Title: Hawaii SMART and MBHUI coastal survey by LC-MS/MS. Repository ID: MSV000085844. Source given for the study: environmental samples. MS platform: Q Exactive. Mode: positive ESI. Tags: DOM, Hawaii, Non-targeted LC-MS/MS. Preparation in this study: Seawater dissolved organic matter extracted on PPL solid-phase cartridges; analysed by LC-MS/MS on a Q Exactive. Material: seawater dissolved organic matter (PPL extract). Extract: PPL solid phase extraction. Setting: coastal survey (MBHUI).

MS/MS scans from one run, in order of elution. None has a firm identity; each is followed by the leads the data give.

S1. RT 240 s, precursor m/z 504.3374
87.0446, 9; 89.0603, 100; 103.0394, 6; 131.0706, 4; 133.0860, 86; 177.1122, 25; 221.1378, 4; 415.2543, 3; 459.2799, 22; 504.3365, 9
[M+NH4]+ of C22H46O11; best candidate, uncertain: CCOCCOCCOCCOCCOCCOCCOCCOCCOCCOCCO. Class: Organooxygen compounds. Estimated probability 0.64.
Assigned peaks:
  504.3365: precursor
  177.1122: C8H17O4+
  133.0860: C6H13O3+
  131.0706: C6H11O3+
  103.0394: C4H7O3+
  89.0603: C4H9O2+
  87.0446: C4H7O2+
Candidates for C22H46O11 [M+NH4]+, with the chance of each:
  64% CCOCCOCCOCCOCCOCCOCCOCCOCCOCCOCCO
  3% OCCOCCOCCOCCOCCCCOCCOCCOCCOCCOCCO
  33% not listed

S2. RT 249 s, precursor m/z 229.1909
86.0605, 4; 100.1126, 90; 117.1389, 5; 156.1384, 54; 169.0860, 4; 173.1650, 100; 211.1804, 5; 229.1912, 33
Likely N-[6-(propanoylamino)hexyl]propanamide, CCC(=O)NCCCCCCNC(=O)CC (C12H24N2O2, [M+H]+). Class: Carboxylic acids and derivatives. Estimated probability 0.74.
Assigned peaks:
  229.1912: precursor
  211.1804: C12H23N2O+
  173.1650: C9H21N2O+ (*NCCCCCCNC(=O)CC)
  156.1384: C9H18NO+ (*CCCCCCNC(=O)CC)
  117.1389: C6H17N2+
  100.1126: C6H14N+
Candidates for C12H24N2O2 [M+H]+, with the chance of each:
  74% N-[6-(propanoylamino)hexyl]propanamide, CCC(=O)NCCCCCCNC(=O)CC
  26% not listed

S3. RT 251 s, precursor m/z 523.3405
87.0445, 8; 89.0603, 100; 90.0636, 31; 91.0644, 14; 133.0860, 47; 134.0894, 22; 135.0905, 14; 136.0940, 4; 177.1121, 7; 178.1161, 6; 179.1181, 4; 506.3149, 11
Neutral losses: NH3 to 506.3149. Small ions: 133.0860 C6H13O3+, 89.0603 C4H9O2+, 87.0445 C4H7O2+. No confident formula. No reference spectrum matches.

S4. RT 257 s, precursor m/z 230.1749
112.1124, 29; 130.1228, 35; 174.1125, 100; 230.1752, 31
Likely Icaridin, CCC(C)OC(=O)N1CCCCC1CCO (C12H23NO3, [M+H]+). Class: Piperidines. Estimated probability 0.81.
Assigned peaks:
  230.1752: precursor
  174.1125: C8H16NO3+ (*OC(=O)N1CCCCC1CCO)
  130.1228: C7H16NO+ (*N1CCCCC1CCO)
  112.1124: C7H14N+
Candidates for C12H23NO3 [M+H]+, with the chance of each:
  81% Icaridin, CCC(C)OC(=O)N1CCCCC1CCO
  19% not listed

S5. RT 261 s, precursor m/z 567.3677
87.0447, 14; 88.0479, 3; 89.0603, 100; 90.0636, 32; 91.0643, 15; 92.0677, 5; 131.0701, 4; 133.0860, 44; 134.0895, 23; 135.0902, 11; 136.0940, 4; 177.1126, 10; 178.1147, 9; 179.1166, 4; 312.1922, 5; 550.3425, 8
Small ions: 133.0860 C6H13O3+, 89.0603 C4H9O2+, 87.0447 C4H7O2+. No confident formula. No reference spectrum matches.

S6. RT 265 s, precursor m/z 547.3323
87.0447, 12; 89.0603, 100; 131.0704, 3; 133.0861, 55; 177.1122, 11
Likely dodecaethylene glycol, OCCOCCOCCOCCOCCOCCOCCOCCOCCOCCOCCOCCO (C24H50O13, [M+H]+). Class: Organooxygen compounds. Estimated probability 0.84.
Assigned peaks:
  177.1122: C8H17O4+ (*CCOCCOCCOCCO)
  133.0861: C6H13O3+ (*CCOCCOCCO)
  89.0603: C4H9O2+ (*CCOCCO)
  87.0447: C4H7O2+
Candidates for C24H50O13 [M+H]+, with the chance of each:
  84% dodecaethylene glycol, OCCOCCOCCOCCOCCOCCOCCOCCOCCOCCOCCOCCO
  16% not listed

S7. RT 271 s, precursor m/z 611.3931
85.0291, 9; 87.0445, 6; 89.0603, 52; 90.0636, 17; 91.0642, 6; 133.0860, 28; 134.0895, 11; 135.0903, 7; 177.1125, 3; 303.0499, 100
Small ions: 133.0860 C6H13O3+, 89.0603 C4H9O2+, 87.0445 C4H7O2+. No confident formula. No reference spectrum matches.

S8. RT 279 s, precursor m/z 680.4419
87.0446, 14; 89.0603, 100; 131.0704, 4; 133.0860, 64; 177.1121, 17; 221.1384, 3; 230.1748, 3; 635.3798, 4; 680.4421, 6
Tentatively OCCOCCOCCOCCOCCOCCOCCCCOCCOCCOCCOCCOCCOCCOCCO or a related isomer (C30H62O15, [M+NH4]+). Estimated probability 0.52.
Assigned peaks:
  680.4421: precursor
  177.1121: C8H17O4+
  133.0860: C6H13O3+
  89.0603: C4H9O2+
  87.0446: C4H7O2+
Candidates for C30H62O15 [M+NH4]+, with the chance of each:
  30% CCOCCOCCOCCOCCOCCOCCOCCOCCOCCOCCOCCOCCOCCOCCO
  17% OCCOCCOCCOCCOCCOCCOCCCCOCCOCCOCCOCCOCCOCCOCCO
  53% not listed

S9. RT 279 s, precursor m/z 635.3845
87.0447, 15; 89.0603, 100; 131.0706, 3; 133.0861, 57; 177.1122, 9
Likely HO-PEG14-OH, OCCOCCOCCOCCOCCOCCOCCOCCOCCOCCOCCOCCOCCOCCO (C28H58O15, [M+H]+). Estimated probability 0.83.
Assigned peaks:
  177.1122: C8H17O4+ (*CCOCCOCCOCCO)
  133.0861: C6H13O3+ (*CCOCCOCCO)
  89.0603: C4H9O2+ (*CCOCCO)
  87.0447: C4H7O2+
Candidates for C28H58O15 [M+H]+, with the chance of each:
  83% HO-PEG14-OH, OCCOCCOCCOCCOCCOCCOCCOCCOCCOCCOCCOCCOCCOCCO
  17% not listed

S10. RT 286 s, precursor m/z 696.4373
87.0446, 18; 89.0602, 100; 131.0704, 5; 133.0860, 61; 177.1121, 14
Likely HO-PEG15-OH, OCCOCCOCCOCCOCCOCCOCCOCCOCCOCCOCCOCCOCCOCCOCCO (C30H62O16, [M+NH4]+). Class: Organooxygen compounds. Estimated probability 0.89.
Assigned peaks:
  177.1121: C8H17O4+ (*CCOCCOCCOCCO)
  133.0860: C6H13O3+ (*CCOCCOCCO)
  131.0704: C6H11O3+
  89.0602: C4H9O2+ (*CCOCCO)
  87.0446: C4H7O2+
Candidates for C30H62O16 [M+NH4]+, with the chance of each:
  89% HO-PEG15-OH, OCCOCCOCCOCCOCCOCCOCCOCCOCCOCCOCCOCCOCCOCCOCCO
  11% not listed

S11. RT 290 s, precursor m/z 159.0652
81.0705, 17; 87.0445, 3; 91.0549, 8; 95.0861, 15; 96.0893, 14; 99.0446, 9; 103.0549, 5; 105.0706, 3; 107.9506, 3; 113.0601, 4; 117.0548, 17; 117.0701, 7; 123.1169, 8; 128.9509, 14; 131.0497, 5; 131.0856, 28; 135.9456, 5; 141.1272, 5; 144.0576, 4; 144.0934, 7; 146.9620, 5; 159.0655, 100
Likely formula C7H10O4 ([M+H]+, ion C7H11O4+).

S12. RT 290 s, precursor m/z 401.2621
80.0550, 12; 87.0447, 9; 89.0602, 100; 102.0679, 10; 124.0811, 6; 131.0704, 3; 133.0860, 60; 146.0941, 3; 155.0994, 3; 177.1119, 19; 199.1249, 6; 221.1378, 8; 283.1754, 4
Small ions: 133.0860 C6H13O3+, 89.0602 C4H9O2+, 87.0447 C4H7O2+. No confident formula. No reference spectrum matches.

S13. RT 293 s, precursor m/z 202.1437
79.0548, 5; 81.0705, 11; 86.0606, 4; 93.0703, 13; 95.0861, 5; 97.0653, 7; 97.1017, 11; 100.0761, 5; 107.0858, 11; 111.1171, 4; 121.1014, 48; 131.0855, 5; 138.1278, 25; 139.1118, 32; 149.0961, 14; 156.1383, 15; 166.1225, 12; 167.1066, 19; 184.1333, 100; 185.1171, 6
[M+H]+ of C10H19NO3; best candidate, uncertain: 10-amino-10-oxodecanoic acid, NC(=O)CCCCCCCCC(=O)O. Estimated probability 0.62.
Assigned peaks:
  185.1171: C10H17O3+
  184.1333: C10H18NO2+
  167.1066: C10H15O2+
  166.1225: C10H16NO+
  156.1383: C9H18NO+
  149.0961: C10H13O+
  139.1118: C9H15O+
  138.1278: C9H16N+
  131.0855: C10H11+
  121.1014: C9H13+
  107.0858: C8H11+
  100.0761: C5H10NO+
  97.1017: C7H13+
  97.0653: C6H9O+
  95.0861: C7H11+
  93.0703: C7H9+
  81.0705: C6H9+
  79.0548: C6H7+
Candidates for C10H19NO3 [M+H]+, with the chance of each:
  62% 10-amino-10-oxodecanoic acid, NC(=O)CCCCCCCCC(=O)O
  8% 8-amino-3,6-dimethyl-8-oxooctanoic acid, CC(CCC(C)CC(=O)O)CC(N)=O
  30% not listed

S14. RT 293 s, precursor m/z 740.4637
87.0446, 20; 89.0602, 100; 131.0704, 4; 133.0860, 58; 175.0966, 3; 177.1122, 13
Likely HO-PEG16-OH, OCCOCCOCCOCCOCCOCCOCCOCCOCCOCCOCCOCCOCCOCCOCCOCCO (C32H66O17, [M+NH4]+). Class: Organooxygen compounds. Estimated probability 0.84.
Assigned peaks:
  177.1122: C8H17O4+ (*CCOCCOCCOCCO)
  133.0860: C6H13O3+ (*CCOCCOCCO)
  131.0704: C6H11O3+
  89.0602: C4H9O2+ (*CCOCCO)
  87.0446: C4H7O2+
Candidates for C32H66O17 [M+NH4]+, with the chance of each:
  84% HO-PEG16-OH, OCCOCCOCCOCCOCCOCCOCCOCCOCCOCCOCCOCCOCCOCCOCCOCCO
  16% not listed

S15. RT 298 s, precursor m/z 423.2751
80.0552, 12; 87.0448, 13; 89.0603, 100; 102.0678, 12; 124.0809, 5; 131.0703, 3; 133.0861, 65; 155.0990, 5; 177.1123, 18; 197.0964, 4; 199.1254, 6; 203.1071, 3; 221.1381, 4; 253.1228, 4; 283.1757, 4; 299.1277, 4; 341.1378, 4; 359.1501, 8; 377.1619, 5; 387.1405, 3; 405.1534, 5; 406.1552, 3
Small ions: 133.0861 C6H13O3+, 89.0603 C4H9O2+, 87.0448 C4H7O2+. Formula candidates: C24H39O6+ 0.16. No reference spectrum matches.
